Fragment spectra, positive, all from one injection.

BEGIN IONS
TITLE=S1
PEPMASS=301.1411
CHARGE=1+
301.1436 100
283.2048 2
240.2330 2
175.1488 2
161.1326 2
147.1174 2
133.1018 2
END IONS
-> [M+Na]+ of C16H22O4; a weak lead is 2-O-butan-2-yl 1-O-butyl benzene-1,2-dicarboxylate, CCCCOC(=O)c1ccccc1C(=O)OC(C)CC or something close to it. Likely class: Benzene and substituted derivatives. This ion alone may not settle the call. (p = 0.51). It comes off at 7.7 min.
Peaks:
- 133.1018 C10H13+
- 147.1174 C11H15+
- 161.1326 C12H17+
- 175.1488 C13H19+
- 301.1436 C16H22NaO4+ (precursor)

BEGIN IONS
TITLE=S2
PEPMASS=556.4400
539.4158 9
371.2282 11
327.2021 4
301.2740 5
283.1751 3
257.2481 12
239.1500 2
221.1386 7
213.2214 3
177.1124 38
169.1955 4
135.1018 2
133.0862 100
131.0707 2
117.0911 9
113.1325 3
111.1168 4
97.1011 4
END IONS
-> Composition C28H62NO9+; not identified further. (p = 0.98). It comes off at 7.1 min.
Peaks:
- 111.1168 C8H15+
- 117.0911 C6H13O2+
- 133.0862 C6H13O3+
- 169.1955 C12H25+
- 177.1124 C8H17O4+
- 221.1386 C10H21O5+
- 257.2481 C16H33O2+
- 301.2740 C18H37O3+
- 371.2282 C16H35O9+
- 539.4158 C28H59O9+ loss of NH3

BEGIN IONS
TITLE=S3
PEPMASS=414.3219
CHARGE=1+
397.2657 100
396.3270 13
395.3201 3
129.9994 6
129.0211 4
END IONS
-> Ion formula probably C23H44NO5+. This scan alone may not settle the call. Much of the strong signal is not assigned to this ion. It comes off at 7.0 min.

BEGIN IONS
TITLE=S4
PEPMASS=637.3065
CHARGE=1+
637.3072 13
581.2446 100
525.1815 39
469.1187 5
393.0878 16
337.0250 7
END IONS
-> Ion formula probably C33H51O8P2+. This ion alone may not settle the call. (p = 0.68). It comes off at 7.8 min.
Peaks:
- 337.0250 C11H15O8P2+
- 393.0878 C15H23O8P2+
- 469.1187 C21H27O8P2+
- 525.1815 C25H35O8P2+
- 581.2446 C29H43O8P2+ loss of C4H8
- 637.3072 C33H51O8P2+ (precursor)

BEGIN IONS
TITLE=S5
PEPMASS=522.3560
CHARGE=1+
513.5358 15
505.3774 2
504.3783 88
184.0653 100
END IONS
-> Ion formula probably C26H53NO7P+. Much of the strong signal is not assigned to this ion. It comes off at 7.5 min.

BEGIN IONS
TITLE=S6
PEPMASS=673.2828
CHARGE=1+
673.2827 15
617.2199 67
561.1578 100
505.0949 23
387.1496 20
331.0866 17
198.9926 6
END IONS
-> Mass differences fit C4H8 to 617.2199. Ranked ion formulas (unconfirmed): C33H46NaO13+, score 0.53. The first would be C33H46O13 as [M+Na]+. If C33H46NaO13+: fragment formulas: 617.2199 C29H38NaO13+, 561.1578 C25H30NaO13+, 505.0949 C21H22NaO13+, 387.1496 C14H27O12+, 331.0866 C10H19O12+. It comes off at 6.8 min.

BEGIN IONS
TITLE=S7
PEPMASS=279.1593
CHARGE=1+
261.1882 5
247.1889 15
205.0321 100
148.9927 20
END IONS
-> Composition C16H23O4+; not identified further. This scan alone may not settle the call. Much of the strong signal is not assigned to this ion. It comes off at 6.8 min.

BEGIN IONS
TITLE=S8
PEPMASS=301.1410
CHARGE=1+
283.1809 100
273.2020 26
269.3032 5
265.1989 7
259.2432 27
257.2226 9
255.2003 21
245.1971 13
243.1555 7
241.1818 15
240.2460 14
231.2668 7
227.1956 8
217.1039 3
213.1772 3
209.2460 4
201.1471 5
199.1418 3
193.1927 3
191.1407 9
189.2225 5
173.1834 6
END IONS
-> Composition C16H22NaO4+; not identified further. This ion alone may not settle the call. It comes off at 6.8 min.

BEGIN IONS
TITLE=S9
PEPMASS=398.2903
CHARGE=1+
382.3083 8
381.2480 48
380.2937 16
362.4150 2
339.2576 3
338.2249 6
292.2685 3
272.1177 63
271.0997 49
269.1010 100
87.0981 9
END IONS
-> Composition C22H40NO5+; not identified further. This scan alone may not settle the call. Much of the strong signal is not assigned to this ion. It comes off at 7.0 min.

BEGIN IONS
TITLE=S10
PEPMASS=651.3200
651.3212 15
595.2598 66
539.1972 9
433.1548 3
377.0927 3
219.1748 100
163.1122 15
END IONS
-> Mass differences fit C4H8 to 595.2598. By mass alone: 163.1122 C11H15O+. Ranked ion formulas (unconfirmed): C30H51O15+, score 0.36; C28H52NaO15+, score 0.26. It comes off at 7.2 min.

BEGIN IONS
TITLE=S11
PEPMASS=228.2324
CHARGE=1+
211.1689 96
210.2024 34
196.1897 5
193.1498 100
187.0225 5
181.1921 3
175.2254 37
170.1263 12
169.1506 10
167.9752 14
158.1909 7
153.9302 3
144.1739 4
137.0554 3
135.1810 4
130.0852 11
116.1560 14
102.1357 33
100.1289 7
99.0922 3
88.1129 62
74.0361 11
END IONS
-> Composition C14H30NO+; not identified further. This scan alone may not settle the call. It comes off at 7.4 min.

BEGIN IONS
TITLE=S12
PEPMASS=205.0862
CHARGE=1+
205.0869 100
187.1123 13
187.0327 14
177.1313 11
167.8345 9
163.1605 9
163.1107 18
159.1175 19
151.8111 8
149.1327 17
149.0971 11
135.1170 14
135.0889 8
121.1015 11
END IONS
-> Ion formula probably C12H13O3+. This scan alone may not settle the call. It comes off at 7.6 min.

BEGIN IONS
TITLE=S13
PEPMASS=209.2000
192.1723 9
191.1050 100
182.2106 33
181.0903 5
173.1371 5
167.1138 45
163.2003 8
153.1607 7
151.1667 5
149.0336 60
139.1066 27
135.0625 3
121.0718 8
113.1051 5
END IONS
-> Likely siloxane background ion. This scan alone may not settle the call. (p = 0.88). It comes off at 7.0 min.

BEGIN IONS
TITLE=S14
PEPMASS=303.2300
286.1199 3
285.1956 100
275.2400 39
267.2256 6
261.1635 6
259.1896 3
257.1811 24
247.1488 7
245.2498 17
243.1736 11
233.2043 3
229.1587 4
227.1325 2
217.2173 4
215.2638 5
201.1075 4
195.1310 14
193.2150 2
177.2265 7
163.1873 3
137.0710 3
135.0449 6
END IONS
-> Ion formula probably C18H32NaO2+. This scan alone may not settle the call. Much of the strong signal is not assigned to this ion. It comes off at 7.1 min.

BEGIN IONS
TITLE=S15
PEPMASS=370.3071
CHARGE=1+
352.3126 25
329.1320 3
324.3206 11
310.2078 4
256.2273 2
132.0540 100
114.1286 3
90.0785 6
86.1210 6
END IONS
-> Ion C20H40N3O3+, likely [M+H]+ of C20H39N3O3; structure open. This scan alone may not settle the call. (p = 0.91). It comes off at 7.4 min.

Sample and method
Instrument: LTQ Velos ETD
Method: LC-MS/MS lipidomics, positive mode
Run type: pooled QC
Dataset: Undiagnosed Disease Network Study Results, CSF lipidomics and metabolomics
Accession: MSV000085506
